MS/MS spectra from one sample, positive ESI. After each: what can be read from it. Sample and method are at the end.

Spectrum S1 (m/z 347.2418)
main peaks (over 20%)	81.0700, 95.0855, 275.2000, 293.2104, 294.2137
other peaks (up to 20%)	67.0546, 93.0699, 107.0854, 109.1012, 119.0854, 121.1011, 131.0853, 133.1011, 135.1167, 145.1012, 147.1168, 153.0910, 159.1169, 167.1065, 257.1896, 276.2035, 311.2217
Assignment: Ion C18H35O6+, likely [M+H]+ of C18H34O6; structure open. Likely class: Fatty Acyls. RT = 221 s.
Ranked candidates for C18H34O6 [M+H]+: 0.30 Phloionic acid, O=C(O)CCCCCCCC(O)C(O)CCCCCCCC(=O)O | 0.70 none of these
Peak assignments: m/z 311.2217 C18H31O4+ (2 H2O lost) | m/z 293.2104 C18H29O3+ (3 H2O lost) | m/z 275.2000 C18H27O2+ (H8O4 lost) | m/z 257.1896 C18H25O+ (H10O5 lost) | m/z 167.1065 C10H15O2+ | m/z 159.1169 C12H15+ | m/z 153.0910 C9H13O2+ | m/z 147.1168 C11H15+ | m/z 145.1012 C11H13+ | m/z 135.1167 C10H15+ | m/z 133.1011 C10H13+ | m/z 131.0853 C10H11+ | m/z 119.0854 C9H11+ | m/z 109.1012 C8H13+ | m/z 107.0854 C8H11+ | m/z 95.0855 C7H11+ | m/z 93.0699 C7H9+ | m/z 81.0700 C6H9+ | m/z 67.0546 C5H7+

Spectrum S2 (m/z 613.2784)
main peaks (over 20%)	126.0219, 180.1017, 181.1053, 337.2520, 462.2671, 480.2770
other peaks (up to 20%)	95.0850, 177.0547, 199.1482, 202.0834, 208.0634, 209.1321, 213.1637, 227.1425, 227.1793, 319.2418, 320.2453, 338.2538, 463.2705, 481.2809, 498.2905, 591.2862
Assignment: Tentatively 3-Sulfocholyltaurine, CC(CCC(=O)NCCS(=O)(=O)O)C1CCC2C3C(O)CC4CC(OS(=O)(=O)O)CCC4(C)C3CC(O)C12C or a related isomer (C26H45NO10S2, [M+NH4]+). Likely class: Steroids and steroid derivatives. RT = 226 s.
Ranked candidates for C26H45NO10S2 [M+NH4]+: 0.13 3-Sulfocholyltaurine, CC(CCC(=O)NCCS(=O)(=O)O)C1CCC2C3C(O)CC4CC(OS(=O)(=O)O)CCC4(C)C3CC(O)C12C | 0.06 CC(CCC(=O)NCCS(=O)(=O)O)C1CCC2C3C(OS(=O)(=O)O)CC4CC(O)CCC4(C)C3CC(O)C12C | 0.04 CC(CCC(=O)NCCS(=O)(=O)O)C1CCC2C3C(OS(=O)(=O)O)C(O)C4CC(O)CCC4(C)C3CCC12C | 0.77 none of these
Peak assignments: m/z 498.2905 C23H48NO6S2+ | m/z 480.2770 C22H42NO10+ | m/z 462.2671 C22H40NO9+ | m/z 227.1425 C16H19O+ | m/z 208.0634 C7H14NO4S+ | m/z 199.1482 C15H19+ | m/z 180.1017 C10H14NO2+ | m/z 177.0547 C10H9O3+ | m/z 126.0219 C2H8NO3S+

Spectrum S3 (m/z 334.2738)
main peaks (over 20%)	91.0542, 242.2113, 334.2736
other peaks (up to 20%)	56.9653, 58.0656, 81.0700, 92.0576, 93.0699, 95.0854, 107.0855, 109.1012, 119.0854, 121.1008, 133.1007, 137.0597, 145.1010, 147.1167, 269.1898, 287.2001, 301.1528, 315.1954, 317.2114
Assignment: Ion C21H36NO2+, likely [M]+ of C21H36NO2; structure open. RT = 229 s.
Ranked candidates for C21H36NO2 [M]+: 0.22 C[N+](C)(CCCCCCCCCCCC(=O)O)Cc1ccccc1 (in silico) | 0.78 none of these
Peak assignments: m/z 334.2736 C21H36NO2+ (precursor) | m/z 242.2113 C14H28NO2+ (C7H8 lost) | m/z 147.1167 C11H15+ | m/z 145.1010 C11H13+ | m/z 137.0597 C8H9O2+ | m/z 133.1007 C10H13+ | m/z 119.0854 C9H11+ | m/z 109.1012 C8H13+ | m/z 107.0855 C8H11+ | m/z 95.0854 C7H11+ | m/z 93.0699 C7H9+ | m/z 91.0542 C7H7+ | m/z 81.0700 C6H9+ | m/z 58.0656 C3H8N+

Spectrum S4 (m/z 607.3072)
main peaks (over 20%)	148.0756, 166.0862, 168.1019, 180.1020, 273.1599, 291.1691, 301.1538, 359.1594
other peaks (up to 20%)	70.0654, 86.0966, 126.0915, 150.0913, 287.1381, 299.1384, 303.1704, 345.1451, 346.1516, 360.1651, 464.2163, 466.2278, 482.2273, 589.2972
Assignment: Ion C33H43N4O7+, likely [M+H]+ of C33H42N4O7; structure open. Likely class: Tetrapyrroles and derivatives. RT = 227 s.
Peak assignments: m/z 482.2273 C26H32N3O6+ | m/z 464.2163 C26H30N3O5+ | m/z 359.1594 C19H23N2O5+ | m/z 346.1516 C18H22N2O5+• | m/z 345.1451 C18H21N2O5+ | m/z 303.1704 C17H23N2O3+ | m/z 301.1538 C17H21N2O3+ | m/z 299.1384 C17H19N2O3+ | m/z 291.1691 C16H23N2O3+ | m/z 287.1381 C16H19N2O3+ | m/z 273.1599 C16H21N2O2+ | m/z 180.1020 C10H14NO2+ | m/z 168.1019 C9H14NO2+ | m/z 166.0862 C9H12NO2+ | m/z 150.0913 C9H12NO+ | m/z 148.0756 C9H10NO+ | m/z 126.0915 C7H12NO+ | m/z 86.0966 C5H12N+ | m/z 70.0654 C4H8N+

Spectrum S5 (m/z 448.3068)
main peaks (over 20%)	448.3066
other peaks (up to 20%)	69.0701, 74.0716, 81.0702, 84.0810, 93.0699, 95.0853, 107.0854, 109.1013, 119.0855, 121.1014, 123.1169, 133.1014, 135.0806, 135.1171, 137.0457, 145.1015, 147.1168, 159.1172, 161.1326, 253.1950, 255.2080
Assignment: Best ion formula, uncertain: C26H42NO5+. A better scan would help confirm this. RT = 226 s.
Peak assignments: m/z 448.3066 C26H42NO5+ (precursor) | m/z 253.1950 C19H25+ | m/z 161.1326 C12H17+ | m/z 159.1172 C12H15+ | m/z 147.1168 C11H15+ | m/z 145.1015 C11H13+ | m/z 135.1171 C10H15+ | m/z 135.0806 C9H11O+ | m/z 133.1014 C10H13+ | m/z 123.1169 C9H15+ | m/z 119.0855 C9H11+ | m/z 109.1013 C8H13+ | m/z 107.0854 C8H11+ | m/z 95.0853 C7H11+ | m/z 93.0699 C7H9+ | m/z 84.0810 C5H10N+ | m/z 81.0702 C6H9+ | m/z 69.0701 C5H9+

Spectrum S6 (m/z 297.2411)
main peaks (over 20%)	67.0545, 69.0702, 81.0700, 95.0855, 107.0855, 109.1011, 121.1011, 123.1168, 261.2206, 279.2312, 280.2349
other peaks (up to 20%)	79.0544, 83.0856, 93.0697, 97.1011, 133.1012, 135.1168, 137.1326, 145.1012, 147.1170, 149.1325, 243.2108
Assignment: A weak lead: FA 18:1;O2, C18H34O4, [M+H-H2O]+. RT = 225 s.
Peak assignments: m/z 279.2312 C18H31O2+ (H2O lost) | m/z 261.2206 C18H29O+ (2 H2O lost) | m/z 243.2108 C18H27+ (3 H2O lost) | m/z 149.1325 C11H17+ | m/z 147.1170 C11H15+ | m/z 145.1012 C11H13+ | m/z 137.1326 C10H17+ | m/z 135.1168 C10H15+ | m/z 133.1012 C10H13+ | m/z 123.1168 C9H15+ | m/z 109.1011 C8H13+ | m/z 107.0855 C8H11+ | m/z 97.1011 C7H13+ | m/z 95.0855 C7H11+ | m/z 93.0697 C7H9+ | m/z 83.0856 C6H11+ | m/z 81.0700 C6H9+ | m/z 79.0544 C6H7+ | m/z 69.0702 C5H9+ | m/z 67.0545 C5H7+

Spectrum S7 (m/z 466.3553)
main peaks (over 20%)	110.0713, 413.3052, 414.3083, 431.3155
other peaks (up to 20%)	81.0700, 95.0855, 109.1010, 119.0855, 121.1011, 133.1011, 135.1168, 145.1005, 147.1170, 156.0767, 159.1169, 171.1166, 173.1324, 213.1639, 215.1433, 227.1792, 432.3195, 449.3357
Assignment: Best ion formula, uncertain: C27H48NO5+. A better scan would help confirm this. RT = 231 s.
Ranked candidates for C27H44O5 [M+NH4]+: 0.08 CC(=CCCC(C)C1CCC2C3C(O)CC4CC(O)CCC4(C)C3CC(O)C12C)C(=O)O | 0.04 CC(CCC(O)C(C)C(=O)O)C1CCC2C3C(O)C=C4CC(O)CCC4(C)C3CCC12C | 0.88 none of these
Peak assignments: m/z 431.3155 C27H43O4+ (H2O + NH3 lost) | m/z 413.3052 C27H41O3+ (2 H2O + NH3 lost) | m/z 227.1792 C17H23+ | m/z 215.1433 C15H19O+ | m/z 213.1639 C16H21+ | m/z 173.1324 C13H17+ | m/z 171.1166 C13H15+ | m/z 159.1169 C12H15+ | m/z 147.1170 C11H15+ | m/z 145.1005 C11H13+ | m/z 135.1168 C10H15+ | m/z 133.1011 C10H13+ | m/z 119.0855 C9H11+ | m/z 109.1010 C8H13+ | m/z 95.0855 C7H11+ | m/z 81.0700 C6H9+

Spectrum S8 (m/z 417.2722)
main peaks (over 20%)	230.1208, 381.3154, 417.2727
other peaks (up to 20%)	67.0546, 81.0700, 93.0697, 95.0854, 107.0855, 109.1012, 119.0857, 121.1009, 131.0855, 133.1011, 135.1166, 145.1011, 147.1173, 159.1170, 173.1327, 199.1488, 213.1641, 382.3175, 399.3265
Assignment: Ion C22H38N2NaO4+, likely [M+Na]+ of C22H38N2O4; structure open. Another ion of the same compound would help confirm this. RT = 232 s.
Peak assignments: m/z 417.2727 C22H38N2NaO4+ (precursor) | m/z 213.1641 C16H21+ | m/z 199.1488 C15H19+ | m/z 173.1327 C13H17+ | m/z 159.1170 C12H15+ | m/z 147.1173 C11H15+ | m/z 145.1011 C11H13+ | m/z 135.1166 C10H15+ | m/z 133.1011 C10H13+ | m/z 131.0855 C10H11+ | m/z 119.0857 C9H11+ | m/z 109.1012 C8H13+ | m/z 107.0855 C8H11+ | m/z 95.0854 C7H11+ | m/z 93.0697 C7H9+ | m/z 81.0700 C6H9+ | m/z 67.0546 C5H7+

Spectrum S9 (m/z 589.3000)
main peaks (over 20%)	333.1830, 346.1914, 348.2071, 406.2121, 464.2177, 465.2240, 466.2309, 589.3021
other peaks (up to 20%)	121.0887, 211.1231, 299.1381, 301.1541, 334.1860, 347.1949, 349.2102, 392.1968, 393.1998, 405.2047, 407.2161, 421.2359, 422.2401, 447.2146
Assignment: Ion C33H41N4O6+, likely [M+H]+ of C33H40N4O6; structure open. Likely class: Tetrapyrroles and derivatives. RT = 224 s.
Ranked candidates for C33H40N4O6 [M+H]+: 0.10 CC=C1C(=CC2=NC(=Cc3[nH]c(CC4NC(=O)C(CC)=C4C)c(C)c3CCC(=O)O)C(CCC(=O)O)=C2C)NC(=O)C1C (in silico) | 0.90 none of these
Peak assignments: m/z 589.3021 C33H41N4O6+ (precursor) | m/z 466.2309 C26H32N3O5+ | m/z 465.2240 C28H33O6+ | m/z 464.2177 C26H30N3O5+ | m/z 447.2146 C28H31O5+ | m/z 406.2121 C24H28N3O3+ | m/z 392.1968 C23H26N3O3+ | m/z 348.2071 C22H26N3O+ | m/z 346.1914 C22H24N3O+ | m/z 301.1541 C17H21N2O3+ | m/z 299.1381 C17H19N2O3+

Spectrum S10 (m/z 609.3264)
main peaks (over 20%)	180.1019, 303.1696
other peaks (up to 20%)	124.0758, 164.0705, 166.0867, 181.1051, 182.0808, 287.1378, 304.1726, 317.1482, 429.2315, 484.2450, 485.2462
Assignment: Ion C33H45N4O7+, likely [M+H]+ of C33H44N4O7; structure open. Likely class: Tetrapyrroles and derivatives. RT = 220 s.
Ranked candidates for C33H44N4O7 [M+H]+: 0.30 CCC1=C(C)C(Cc2[nH]c(Cc3[nH]c(CC4NC(=O)C(C)=C4CCO)c(C)c3CCC(=O)O)c(CCC(=O)O)c2C)NC1=O | 0.04 CC=C1C(=O)NC(Cc2[nH]c(Cc3[nH]c(=CC4NC(=O)C(C)C4CC)c(=CO)c3CCC(=O)O)c(CCC(=O)O)c2C)C1C | 0.04 CCC1C(=O)NC(Cc2[nH]c(Cc3[nH]c(C=C4NC(=O)C(C)C4CC)c(C)c3CCC(=O)O)c(CCC(=O)O)c2C)C1=CO | 0.62 none of these
Peak assignments: m/z 303.1696 C17H23N2O3+ | m/z 287.1378 C16H19N2O3+ | m/z 182.0808 C9H12NO3+ | m/z 180.1019 C10H14NO2+ | m/z 124.0758 C7H10NO+

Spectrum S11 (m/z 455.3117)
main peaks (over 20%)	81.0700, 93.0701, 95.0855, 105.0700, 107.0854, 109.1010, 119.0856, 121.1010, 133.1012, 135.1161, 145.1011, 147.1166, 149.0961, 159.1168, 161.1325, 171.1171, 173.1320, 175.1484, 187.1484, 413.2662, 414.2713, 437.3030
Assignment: Best ion formula, uncertain: C29H43O4+. A better scan would help confirm this. RT = 228 s.
Peak assignments: m/z 437.3030 C29H41O3+ (H2O lost) | m/z 413.2662 C26H37O4+ (C3H6 lost) | m/z 187.1484 C14H19+ | m/z 175.1484 C13H19+ | m/z 173.1320 C13H17+ | m/z 171.1171 C13H15+ | m/z 161.1325 C12H17+ | m/z 159.1168 C12H15+ | m/z 149.0961 C10H13O+ | m/z 147.1166 C11H15+ | m/z 145.1011 C11H13+ | m/z 135.1161 C10H15+ | m/z 133.1012 C10H13+ | m/z 119.0856 C9H11+ | m/z 109.1010 C8H13+ | m/z 107.0854 C8H11+ | m/z 105.0700 C8H9+ | m/z 95.0855 C7H11+ | m/z 93.0701 C7H9+ | m/z 81.0700 C6H9+

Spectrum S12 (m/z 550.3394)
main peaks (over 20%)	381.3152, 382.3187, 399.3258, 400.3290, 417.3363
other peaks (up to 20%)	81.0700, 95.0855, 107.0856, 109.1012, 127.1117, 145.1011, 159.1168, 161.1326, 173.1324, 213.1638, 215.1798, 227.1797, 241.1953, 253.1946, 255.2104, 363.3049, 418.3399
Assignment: Ion C27H52NO8S+, likely [M+NH4]+ of C27H48O8S; structure open. RT = 231 s

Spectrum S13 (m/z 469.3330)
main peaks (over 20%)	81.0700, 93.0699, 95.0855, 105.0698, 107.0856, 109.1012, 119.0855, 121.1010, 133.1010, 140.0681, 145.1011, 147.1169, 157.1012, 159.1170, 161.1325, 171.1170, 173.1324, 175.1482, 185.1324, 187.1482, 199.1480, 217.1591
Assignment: Fragments with one fitting formula: 173.1324 C13H17+, 171.1170 C13H15+, 161.1325 C12H17+, 159.1170 C12H15+, 157.1012 C12H13+, 147.1169 C11H15+, 145.1011 C11H13+, 133.1010 C10H13+, 119.0855 C9H11+, 109.1012 C8H13+, 107.0856 C8H11+, 105.0698 C8H9+, 95.0855 C7H11+, 93.0699 C7H9+, 81.0700 C6H9+. RT = 231 s

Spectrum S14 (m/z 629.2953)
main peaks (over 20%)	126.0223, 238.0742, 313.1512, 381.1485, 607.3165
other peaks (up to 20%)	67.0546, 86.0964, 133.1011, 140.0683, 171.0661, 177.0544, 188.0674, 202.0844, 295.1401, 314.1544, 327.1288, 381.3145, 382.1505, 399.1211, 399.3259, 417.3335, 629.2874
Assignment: Best ion formula, uncertain: C33H42N4NaO7+. Likely class: Tetrapyrroles and derivatives. Another ion of the same compound would help confirm this. RT = 230 s.
Peak assignments: m/z 629.2874 C33H42N4NaO7+ (precursor) | m/z 202.0844 C10H13NNaO2+ | m/z 177.0544 C10H9O3+ | m/z 140.0683 C5H11NNaO2+ | m/z 133.1011 C10H13+ | m/z 86.0964 C5H12N+ | m/z 67.0546 C5H7+

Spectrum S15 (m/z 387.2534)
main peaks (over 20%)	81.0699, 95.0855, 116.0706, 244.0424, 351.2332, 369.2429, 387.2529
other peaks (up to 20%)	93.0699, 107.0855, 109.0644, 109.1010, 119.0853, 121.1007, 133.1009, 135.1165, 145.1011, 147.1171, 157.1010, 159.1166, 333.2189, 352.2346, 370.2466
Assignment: Neutral losses: H2O to 369.2429, 2 H2O to 351.2332. Fragments with one fitting formula: 159.1166 C12H15+, 157.1010 C12H13+, 147.1171 C11H15+, 145.1011 C11H13+, 135.1165 C10H15+, 133.1009 C10H13+, 119.0853 C9H11+, 116.0706 C5H10NO2+, 109.1010 C8H13+, 107.0855 C8H11+, 95.0855 C7H11+, 93.0699 C7H9+, 81.0699 C6H9+. RT = 232 s

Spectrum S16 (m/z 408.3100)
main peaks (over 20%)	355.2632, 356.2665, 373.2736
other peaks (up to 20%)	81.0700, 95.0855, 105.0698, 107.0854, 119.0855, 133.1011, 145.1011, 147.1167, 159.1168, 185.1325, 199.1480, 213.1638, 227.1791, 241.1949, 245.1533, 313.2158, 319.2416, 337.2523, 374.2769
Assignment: Tentatively 7alpha-hydroxy-3-oxo-5beta-cholan-24-oate, CC(CCC(=O)O)C1CCC2C3C(O)CC4CC(=O)CCC4(C)C3CCC12C or a related isomer (C24H38O4, [M+NH4]+). Likely class: Steroids and steroid derivatives. RT = 222 s.
Ranked candidates for C24H38O4 [M+NH4]+: 0.30 Apocholic acid, CC(CCC(=O)O)C1CCC2=C3CCC4CC(O)CCC4(C)C3CC(O)C21C | 0.12 7alpha-hydroxy-3-oxo-5beta-cholan-24-oate, CC(CCC(=O)O)C1CCC2C3C(O)CC4CC(=O)CCC4(C)C3CCC12C | 0.58 none of these
Peak assignments: m/z 373.2736 C24H37O3+ (H2O + NH3 lost) | m/z 355.2632 C24H35O2+ (2 H2O + NH3 lost) | m/z 337.2523 C24H33O+ (H9NO3 lost) | m/z 319.2416 C24H31+ (H11NO4 lost) | m/z 213.1638 C16H21+ | m/z 199.1480 C15H19+ | m/z 159.1168 C12H15+ | m/z 145.1011 C11H13+ | m/z 133.1011 C10H13+ | m/z 119.0855 C9H11+ | m/z 107.0854 C8H11+ | m/z 81.0700 C6H9+

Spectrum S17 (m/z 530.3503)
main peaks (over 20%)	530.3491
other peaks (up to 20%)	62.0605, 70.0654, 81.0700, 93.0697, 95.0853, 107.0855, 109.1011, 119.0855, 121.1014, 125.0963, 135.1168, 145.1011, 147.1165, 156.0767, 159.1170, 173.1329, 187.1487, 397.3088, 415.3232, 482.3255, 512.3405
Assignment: Best ion formula, uncertain: C28H52NO6S+. A better scan would help confirm this. RT = 227 s.
Peak assignments: m/z 530.3491 C28H52NO6S+ (precursor) | m/z 512.3405 C28H50NO5S+ (H2O lost) | m/z 397.3088 C27H41O2+ | m/z 187.1487 C14H19+ | m/z 173.1329 C13H17+ | m/z 159.1170 C12H15+ | m/z 147.1165 C11H15+ | m/z 145.1011 C11H13+ | m/z 135.1168 C10H15+ | m/z 125.0963 C8H13O+ | m/z 119.0855 C9H11+ | m/z 109.1011 C8H13+ | m/z 107.0855 C8H11+ | m/z 95.0853 C7H11+ | m/z 93.0697 C7H9+ | m/z 81.0700 C6H9+ | m/z 70.0654 C4H8N+ | m/z 62.0605 C2H8NO+

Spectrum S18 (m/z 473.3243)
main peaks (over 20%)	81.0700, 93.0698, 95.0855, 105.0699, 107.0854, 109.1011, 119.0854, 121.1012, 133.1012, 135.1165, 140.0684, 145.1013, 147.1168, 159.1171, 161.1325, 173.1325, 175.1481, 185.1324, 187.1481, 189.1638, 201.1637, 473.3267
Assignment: Fragments with one fitting formula: 173.1325 C13H17+, 161.1325 C12H17+, 159.1171 C12H15+, 147.1168 C11H15+, 145.1013 C11H13+, 135.1165 C10H15+, 133.1012 C10H13+, 119.0854 C9H11+, 109.1011 C8H13+, 107.0854 C8H11+, 105.0699 C8H9+, 95.0855 C7H11+, 93.0698 C7H9+, 81.0700 C6H9+. RT = 225 s

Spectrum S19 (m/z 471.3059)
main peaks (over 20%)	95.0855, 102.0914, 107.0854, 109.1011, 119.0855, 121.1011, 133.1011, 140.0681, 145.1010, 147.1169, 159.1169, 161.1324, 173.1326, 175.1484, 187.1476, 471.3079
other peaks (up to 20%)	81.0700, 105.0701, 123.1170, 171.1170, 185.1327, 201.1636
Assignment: Fragments with one fitting formula: 173.1326 C13H17+, 171.1170 C13H15+, 161.1324 C12H17+, 159.1169 C12H15+, 147.1169 C11H15+, 145.1010 C11H13+, 133.1011 C10H13+, 123.1170 C9H15+, 119.0855 C9H11+, 109.1011 C8H13+, 107.0854 C8H11+, 105.0701 C8H9+, 95.0855 C7H11+, 81.0700 C6H9+. RT = 229 s

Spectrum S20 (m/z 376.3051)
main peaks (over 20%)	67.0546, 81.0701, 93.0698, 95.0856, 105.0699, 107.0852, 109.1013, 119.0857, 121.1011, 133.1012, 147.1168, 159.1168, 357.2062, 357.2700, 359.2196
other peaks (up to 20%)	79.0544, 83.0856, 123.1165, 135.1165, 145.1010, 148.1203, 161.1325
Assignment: Best ion formula, uncertain: C20H42NO5+. A better scan would help confirm this. RT = 229 s.
Peak assignments: m/z 161.1325 C12H17+ | m/z 159.1168 C12H15+ | m/z 147.1168 C11H15+ | m/z 145.1010 C11H13+ | m/z 135.1165 C10H15+ | m/z 133.1012 C10H13+ | m/z 123.1165 C9H15+ | m/z 119.0857 C9H11+ | m/z 109.1013 C8H13+ | m/z 107.0852 C8H11+ | m/z 105.0699 C8H9+ | m/z 95.0856 C7H11+ | m/z 93.0698 C7H9+ | m/z 83.0856 C6H11+ | m/z 81.0701 C6H9+ | m/z 79.0544 C6H7+ | m/z 67.0546 C5H7+

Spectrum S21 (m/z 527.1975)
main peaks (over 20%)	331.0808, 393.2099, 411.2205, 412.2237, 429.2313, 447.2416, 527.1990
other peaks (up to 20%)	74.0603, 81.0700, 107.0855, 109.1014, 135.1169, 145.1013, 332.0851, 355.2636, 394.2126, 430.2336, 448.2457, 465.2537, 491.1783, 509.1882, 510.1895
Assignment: Neutral losses: H2O to 509.1882, SO3 to 447.2416. Fragments with one fitting formula: 107.0855 C8H11+, 81.0700 C6H9+. RT = 222 s

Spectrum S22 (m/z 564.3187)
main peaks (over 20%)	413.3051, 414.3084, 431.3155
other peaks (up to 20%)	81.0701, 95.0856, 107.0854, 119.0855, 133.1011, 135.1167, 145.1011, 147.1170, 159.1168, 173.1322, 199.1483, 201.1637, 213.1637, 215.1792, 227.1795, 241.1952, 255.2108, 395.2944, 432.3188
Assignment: Ion C27H50NO9S+, likely [M+NH4]+ of C27H46O9S; structure open. RT = 230 s

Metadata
Organism or sample type: Mus musculus
Instrument: Q Exactive
Preparation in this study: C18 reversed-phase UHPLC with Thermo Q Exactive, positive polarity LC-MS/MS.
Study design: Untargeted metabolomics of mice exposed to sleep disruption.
Treatment: sleep disruption (group not specified)
Method: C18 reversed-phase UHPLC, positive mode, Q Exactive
Strain: C57BL/6N
Dataset: ONR MouseStudy
MassIVE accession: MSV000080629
